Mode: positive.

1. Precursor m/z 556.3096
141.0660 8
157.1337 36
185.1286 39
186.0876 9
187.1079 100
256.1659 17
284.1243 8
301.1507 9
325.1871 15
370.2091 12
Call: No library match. No formula scored well. By mass alone: 157.1337 C8H17N2O+, 141.0660 C6H9N2O2+. Observed at 1.5 min.

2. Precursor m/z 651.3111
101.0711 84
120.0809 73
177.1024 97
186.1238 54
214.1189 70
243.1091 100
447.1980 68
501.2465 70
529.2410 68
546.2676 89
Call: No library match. No formula scored well. By mass alone: 120.0809 C8H10N+, 101.0711 C4H9N2O+. Often a marker: 120.0809 (phenylalanine immonium); isomers are possible. Observed at 1.8 min.

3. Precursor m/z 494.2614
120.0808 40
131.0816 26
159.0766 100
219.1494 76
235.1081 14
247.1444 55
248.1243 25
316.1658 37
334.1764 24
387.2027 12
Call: Ion formula probably C23H36N5O7+. Confidence 0.57. Observed at 1.8 min.

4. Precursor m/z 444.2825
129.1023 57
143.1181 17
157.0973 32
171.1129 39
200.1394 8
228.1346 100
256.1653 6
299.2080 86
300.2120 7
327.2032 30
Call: Ion formula probably C20H38N5O6+. Confidence 0.79. Observed at 1.9 min.

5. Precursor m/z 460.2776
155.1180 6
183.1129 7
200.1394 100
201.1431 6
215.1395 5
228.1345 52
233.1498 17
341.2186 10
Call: Ion formula probably C20H38N5O7+. Confidence 0.81. Observed at 1.9 min.

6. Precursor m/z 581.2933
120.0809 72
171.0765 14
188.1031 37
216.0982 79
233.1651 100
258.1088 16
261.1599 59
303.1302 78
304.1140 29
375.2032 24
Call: Fragments: 303.1302 C11H19N4O6+, 233.1651 C14H21N2O+, 216.0982 C8H14N3O4+. Tentatively CC(C)CC(N)C(=O)NC(Cc1ccccc1)C(=O)NC(C(=O)NC(CC(N)=O)C(=O)NC(CO)C(=O)O)C(C)O or a related isomer (C26H40N6O9, [M+H]+). Confidence 0.51. Observed at 2.0 min.

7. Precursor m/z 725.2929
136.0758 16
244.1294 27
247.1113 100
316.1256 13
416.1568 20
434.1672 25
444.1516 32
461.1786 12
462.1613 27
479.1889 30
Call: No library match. No formula scored well. By mass alone: 136.0758 C8H10NO+. Often a marker: 136.0758 (tyrosine immonium); isomers are possible. Observed at 2.1 min.

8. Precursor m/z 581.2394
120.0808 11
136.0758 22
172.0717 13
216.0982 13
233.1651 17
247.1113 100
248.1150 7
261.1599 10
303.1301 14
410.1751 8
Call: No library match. Ranked ion formulas (unconfirmed): C33H33N4O6+ (score 0.10, explains 96%); C25H37N6O8S+ (score 0.09, explains 100%). By mass alone: 172.0717 C6H10N3O3+, 136.0758 C8H10NO+, 120.0808 C8H10N+. Often a marker: 136.0758 (tyrosine immonium); isomers are possible. Observed at 2.1 min.

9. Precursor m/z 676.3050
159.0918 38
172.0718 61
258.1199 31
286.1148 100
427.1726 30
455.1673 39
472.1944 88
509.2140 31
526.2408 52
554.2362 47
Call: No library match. No formula scored well. By mass alone: 172.0718 C6H10N3O3+, 159.0918 C10H11N2+. Often a marker: 159.0918 (tryptophan immonium); isomers are possible. Observed at 2.1 min.

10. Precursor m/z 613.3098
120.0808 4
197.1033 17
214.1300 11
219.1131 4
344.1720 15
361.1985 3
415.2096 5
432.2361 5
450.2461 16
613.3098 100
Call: Ion formula probably C29H41N8O7+. Confidence 0.81. Observed at 2.1 min.

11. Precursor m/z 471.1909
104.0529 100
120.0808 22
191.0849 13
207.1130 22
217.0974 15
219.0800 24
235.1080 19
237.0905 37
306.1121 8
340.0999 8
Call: C20H31N4O7S+; most likely C20H30N4O7S as [M+H]+. No structure assigned. Likely class: Polypeptides. Confidence 0.74. Observed at 2.1 min.

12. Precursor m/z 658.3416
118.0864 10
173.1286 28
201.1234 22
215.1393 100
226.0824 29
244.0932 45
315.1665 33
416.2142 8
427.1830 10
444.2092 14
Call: Ion formula probably C31H49N5NaO9+. Another ion of the same compound would help confirm this. Confidence 0.61. Observed at 2.1 min.

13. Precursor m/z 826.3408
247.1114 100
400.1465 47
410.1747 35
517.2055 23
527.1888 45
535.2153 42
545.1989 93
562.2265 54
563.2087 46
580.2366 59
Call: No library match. No formula scored well. Observed at 2.1 min.

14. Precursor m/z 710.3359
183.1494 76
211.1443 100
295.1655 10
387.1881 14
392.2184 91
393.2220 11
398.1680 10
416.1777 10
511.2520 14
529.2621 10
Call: Assigned ions: 211.1443 C11H19N2O2+, 183.1494 C10H19N2O+. Ion formula probably C31H48N7O12+. Confidence 0.57. Observed at 2.2 min.

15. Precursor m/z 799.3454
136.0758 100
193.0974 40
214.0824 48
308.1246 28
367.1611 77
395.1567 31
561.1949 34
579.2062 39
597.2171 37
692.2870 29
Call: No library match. No formula scored well. By mass alone: 136.0758 C8H10NO+. Often a marker: 136.0758 (tyrosine immonium); isomers are possible. Observed at 2.2 min.

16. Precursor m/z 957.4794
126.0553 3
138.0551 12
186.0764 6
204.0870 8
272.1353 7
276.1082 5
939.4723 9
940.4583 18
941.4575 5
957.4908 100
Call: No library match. No formula scored well. By mass alone: 138.0551 C7H8NO2+, 126.0553 C6H8NO2+. Observed at 2.2 min.

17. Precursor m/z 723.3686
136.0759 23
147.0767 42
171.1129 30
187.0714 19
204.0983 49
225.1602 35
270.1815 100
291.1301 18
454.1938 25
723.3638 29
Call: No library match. No formula scored well. By mass alone: 171.1129 C8H15N2O2+, 147.0767 C5H11N2O3+, 136.0759 C8H10NO+. Often a marker: 136.0759 (tyrosine immonium); isomers are possible. Observed at 2.2 min.

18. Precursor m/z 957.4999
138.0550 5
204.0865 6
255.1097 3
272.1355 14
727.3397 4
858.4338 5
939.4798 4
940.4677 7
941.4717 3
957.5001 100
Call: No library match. No formula scored well. By mass alone: 138.0550 C7H8NO2+. Observed at 2.3 min.

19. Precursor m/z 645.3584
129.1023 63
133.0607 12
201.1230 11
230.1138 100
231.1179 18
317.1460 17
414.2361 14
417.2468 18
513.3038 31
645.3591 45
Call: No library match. Ranked ion formulas (unconfirmed): C30H50N6NaO8+ (score 0.31, explains 100%). By mass alone: 129.1023 C6H13N2O+. Observed at 2.3 min.

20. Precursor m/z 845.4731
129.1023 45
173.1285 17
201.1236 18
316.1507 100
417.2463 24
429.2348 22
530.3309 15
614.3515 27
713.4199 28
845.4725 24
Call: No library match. No formula scored well. By mass alone: 173.1285 C8H17N2O2+, 129.1023 C6H13N2O+. Observed at 2.3 min.

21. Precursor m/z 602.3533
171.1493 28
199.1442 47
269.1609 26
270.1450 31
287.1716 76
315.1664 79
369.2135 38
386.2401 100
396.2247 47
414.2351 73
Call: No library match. No formula scored well. By mass alone: 171.1493 C9H19N2O+. Observed at 2.3 min.

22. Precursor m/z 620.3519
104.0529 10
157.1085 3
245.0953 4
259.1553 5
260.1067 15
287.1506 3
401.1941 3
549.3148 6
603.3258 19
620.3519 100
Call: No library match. No formula scored well. Mass differences fit NH3 to 603.3258. By mass alone: 157.1085 C6H13N4O+. Observed at 2.3 min.

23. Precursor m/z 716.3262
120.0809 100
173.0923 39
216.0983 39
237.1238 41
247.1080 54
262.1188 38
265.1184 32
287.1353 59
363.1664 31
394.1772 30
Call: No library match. No formula scored well. By mass alone: 173.0923 C7H13N2O3+, 120.0809 C8H10N+. Often a marker: 120.0809 (phenylalanine immonium); isomers are possible. Observed at 2.4 min.

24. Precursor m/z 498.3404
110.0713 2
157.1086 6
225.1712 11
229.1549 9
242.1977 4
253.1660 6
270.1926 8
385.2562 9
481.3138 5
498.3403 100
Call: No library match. Ranked ion formulas (unconfirmed): C23H44N7O5+ (score 0.32, explains 86%). Mass differences fit NH3 to 481.3138. By mass alone: 157.1086 C6H13N4O+, 110.0713 C5H8N3+. Often a marker: 110.0713 (histidine immonium); isomers are possible. Observed at 2.4 min.

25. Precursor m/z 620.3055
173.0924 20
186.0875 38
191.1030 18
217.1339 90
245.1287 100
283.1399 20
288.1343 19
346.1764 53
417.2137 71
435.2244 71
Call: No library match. No formula scored well. By mass alone: 173.0924 C7H13N2O3+. Observed at 2.4 min.

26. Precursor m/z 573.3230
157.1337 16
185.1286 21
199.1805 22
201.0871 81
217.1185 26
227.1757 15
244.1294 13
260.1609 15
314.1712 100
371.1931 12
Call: Tentatively O=C1CCC(=O)N(O)CCCCCNC(=O)CCC(=O)N(O)CCCCNC(=O)CCC(=O)N(O)CCCCN1 or a related isomer (C25H44N6O9, [M+H]+). A better scan would help confirm this. Confidence 0.64. Observed at 2.5 min.
Structure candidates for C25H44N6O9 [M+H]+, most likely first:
O=C1CCC(=O)N(O)CCCCCNC(=O)CCC(=O)N(O)CCCCNC(=O)CCC(=O)N(O)CCCCN1 (0.46)
something else (0.54)

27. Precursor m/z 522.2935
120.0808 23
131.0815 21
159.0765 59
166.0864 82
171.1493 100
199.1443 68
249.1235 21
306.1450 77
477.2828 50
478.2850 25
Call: Assigned ions: 306.1450 C15H20N3O4+, 199.1443 C10H19N2O2+, 171.1493 C9H19N2O+, 166.0864 C9H12NO2+. Ion formula probably C25H40N5O7+. Confidence 0.54. Observed at 2.5 min.

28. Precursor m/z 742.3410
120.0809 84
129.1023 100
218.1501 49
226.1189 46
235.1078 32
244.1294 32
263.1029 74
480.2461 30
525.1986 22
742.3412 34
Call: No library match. Ranked ion formulas (unconfirmed): C34H52N3O15+ (score 0.13, explains 94%). By mass alone: 129.1023 C6H13N2O+, 120.0809 C8H10N+. Often a marker: 120.0809 (phenylalanine immonium); isomers are possible. Observed at 2.5 min.

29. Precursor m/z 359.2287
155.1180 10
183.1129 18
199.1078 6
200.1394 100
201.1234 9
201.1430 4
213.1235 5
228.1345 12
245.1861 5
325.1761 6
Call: Tentatively Asn-Leu-Ile, CCC(C)C(NC(=O)C(CC(C)C)NC(=O)C(N)CC(N)=O)C(=O)O or a related isomer (C16H30N4O5, [M+H]+). Likely class: Polypeptides. Confidence 0.51. Observed at 2.5 min.

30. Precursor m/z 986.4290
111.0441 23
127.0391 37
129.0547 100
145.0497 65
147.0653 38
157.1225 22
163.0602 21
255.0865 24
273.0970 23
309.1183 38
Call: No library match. No formula scored well. By mass alone: 147.0653 C6H11O4+, 145.0497 C6H9O4+, 129.0547 C6H9O3+, 127.0391 C6H7O3+, 111.0441 C6H7O2+. Observed at 2.7 min.

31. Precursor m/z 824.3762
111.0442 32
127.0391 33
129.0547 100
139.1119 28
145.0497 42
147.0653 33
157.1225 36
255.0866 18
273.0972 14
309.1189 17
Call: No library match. No formula scored well. By mass alone: 157.1225 C9H17O2+, 147.0653 C6H11O4+, 145.0497 C6H9O4+, 129.0547 C6H9O3+, 127.0391 C6H7O3+. Observed at 2.8 min.

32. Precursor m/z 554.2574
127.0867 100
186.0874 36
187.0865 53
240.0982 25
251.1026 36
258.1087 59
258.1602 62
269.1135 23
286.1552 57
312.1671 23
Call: Ion formula probably C26H37N5NaO7+. Another ion of the same compound would help confirm this. Confidence 0.55. Observed at 2.8 min.

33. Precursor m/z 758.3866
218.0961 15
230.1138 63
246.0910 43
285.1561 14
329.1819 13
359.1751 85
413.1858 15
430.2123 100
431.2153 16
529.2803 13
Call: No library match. Ranked ion formulas (unconfirmed): C39H56N3O12+ (score 0.13, explains 96%). Observed at 2.8 min.

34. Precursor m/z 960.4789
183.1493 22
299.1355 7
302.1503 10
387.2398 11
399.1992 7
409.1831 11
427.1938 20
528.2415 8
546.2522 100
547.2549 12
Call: Ion formula probably C42H70N7O18+. Another ion of the same compound would help confirm this. Confidence 0.55. Observed at 2.8 min.

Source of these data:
Organism: Mitsuaria sp. BK045
Instrument: Q Exactive
Preparation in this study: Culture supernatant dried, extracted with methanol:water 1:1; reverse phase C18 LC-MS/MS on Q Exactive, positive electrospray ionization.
Sample metadata: method: C18 reverse phase, positive mode, Q Exactive; strain: Mitsuaria sp. BK045; medium: R2A; extract: methanol-water (1:1); material: culture supernatant
Data set: Populus trees 153 microbial isolates
